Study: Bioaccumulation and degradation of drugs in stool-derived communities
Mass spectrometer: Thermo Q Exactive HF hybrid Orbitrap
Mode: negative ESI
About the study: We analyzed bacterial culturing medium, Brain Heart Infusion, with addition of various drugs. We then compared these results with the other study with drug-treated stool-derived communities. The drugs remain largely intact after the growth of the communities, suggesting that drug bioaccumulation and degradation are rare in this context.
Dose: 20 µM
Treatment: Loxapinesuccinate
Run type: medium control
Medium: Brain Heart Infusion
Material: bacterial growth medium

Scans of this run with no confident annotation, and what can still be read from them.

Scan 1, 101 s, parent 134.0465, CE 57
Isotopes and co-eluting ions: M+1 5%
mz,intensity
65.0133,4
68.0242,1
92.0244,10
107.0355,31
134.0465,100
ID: [M-H]- of C5H5N5; best candidate, uncertain: Adenine, Nc1nc[nH]c2ncnc1-2. This scan alone may not settle the call. Confidence 0.61.
Candidates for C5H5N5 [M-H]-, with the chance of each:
- Adenine, Nc1nc[nH]c2ncnc1-2 (0.61)
- something else (0.39)
Peaks:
- 65.0133 = C3HN2-
- 92.0244 = C4H2N3-
- 107.0355 = C4H3N4-
- 134.0465 = C5H4N5- precursor

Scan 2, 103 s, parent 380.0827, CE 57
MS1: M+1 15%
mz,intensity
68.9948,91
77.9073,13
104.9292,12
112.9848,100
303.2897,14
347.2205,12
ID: Likely Adenosine, Nc1ncnc2c1ncn2C1OC(CO)C(O)C1O (C10H13N5O4, [M+CF3COO]-). This ion alone may not settle the call. Confidence 0.73.
Peaks:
- 68.9948 = CF3-
- 112.9848 = C2F3O2-

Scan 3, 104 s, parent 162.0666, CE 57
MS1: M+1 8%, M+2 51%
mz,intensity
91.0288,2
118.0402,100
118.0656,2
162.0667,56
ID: Ion formula probably C8H8N3O-. Confidence 0.72.
Peaks:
- 118.0402 = C6H4N3-
- 162.0667 = C8H8N3O- precursor
